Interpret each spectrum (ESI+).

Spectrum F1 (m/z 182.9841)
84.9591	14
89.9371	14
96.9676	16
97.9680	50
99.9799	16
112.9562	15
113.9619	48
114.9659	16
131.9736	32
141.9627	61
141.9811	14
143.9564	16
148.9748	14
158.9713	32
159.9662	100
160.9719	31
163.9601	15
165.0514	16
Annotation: Likely inorganic or metal-containing ion. Confidence 0.80. RT = 47 s

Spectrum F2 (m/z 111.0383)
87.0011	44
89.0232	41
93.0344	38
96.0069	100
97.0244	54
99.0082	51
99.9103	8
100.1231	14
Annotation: No confident match or formula. RT = 49 s

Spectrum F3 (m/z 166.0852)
93.0632	4
94.0728	3
103.0535	12	C8H7+ (CH5NO2 lost)
104.0537	3
105.0335	3
109.0294	5	C6H5O2+ (C3H7N lost)
117.9348	4
120.0361	4
120.0797	97	C8H10N+ phenylalanine immonium
121.0843	7
121.8430	4
131.0508	6
132.0718	3
132.1152	4
148.0760	3
149.0580	11
155.9653	4
166.0863	100	C9H12NO2+ (precursor)
Annotation: Likely Phenylalanine, NC(Cc1ccccc1)C(=O)O (C9H11NO2, [M+H]+). A better scan would help confirm this. Confidence 0.75. RT = 47 s.
Candidates for C9H11NO2 [M+H]+, with the chance of each: 75% Phenylalanine, NC(Cc1ccccc1)C(=O)O; 25% none of these

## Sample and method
Organism or sample type: Homo sapiens
MS platform: maXis
Study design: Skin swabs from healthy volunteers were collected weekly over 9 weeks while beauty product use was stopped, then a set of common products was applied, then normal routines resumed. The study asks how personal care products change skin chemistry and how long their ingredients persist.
Treatment: personal products resumed
Clinical group: healthy
Material: skin swab, Foot
Time: week 9
Method: C18 positive ESI, maXis Q-TOF
Project: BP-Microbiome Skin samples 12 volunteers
